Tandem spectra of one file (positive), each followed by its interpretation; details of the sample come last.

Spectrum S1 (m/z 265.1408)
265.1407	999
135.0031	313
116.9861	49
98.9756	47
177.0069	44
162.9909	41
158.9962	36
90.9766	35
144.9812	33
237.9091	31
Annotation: Ion formula C13H22NaO4+; adduct and structure open. This ion alone may not settle the call. Elutes at 3.2 min.

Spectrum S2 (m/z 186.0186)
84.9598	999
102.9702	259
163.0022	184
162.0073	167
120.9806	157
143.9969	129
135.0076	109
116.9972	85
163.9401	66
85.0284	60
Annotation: Probably not a sample metabolite as such: calcium adduct ion, CaC4H8N3O3+. Elutes at 3.3 min.

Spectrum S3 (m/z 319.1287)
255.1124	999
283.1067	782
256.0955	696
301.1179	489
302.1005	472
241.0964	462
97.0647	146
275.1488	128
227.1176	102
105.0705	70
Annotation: Likely formula C16H18N2O5 ([M+H]+, ion C16H19N2O5+). Elutes at 3.3 min.
Structure candidates for C16H18N2O5 [M+H]+, most likely first: C=CC1=C(C)C(=O)NC1=CC1(O)NC(=O)C(CCC(=O)O)=C1C: 16% | C=CC1=C(C)C(=O)NC1(O)C=C1NC(=O)C(CCC(=O)O)=C1C: 15% | C=CC1=C(C)C(O)(C=C2NC(=O)C(CCC(=O)O)=C2C)NC1=O: 12% | C=CC1=C(C)C(=CC2(O)NC(=O)C(CCC(=O)O)=C2C)NC1=O: 12% | something else: 45%
Peaks: 97.0647 C6H9O+ | 105.0705 C8H9+ | 227.1176 C14H15N2O+ | 241.0964 C14H13N2O2+ | 255.1124 C15H15N2O2+ | 283.1067 C16H15N2O3+ | 301.1179 C16H17N2O4+
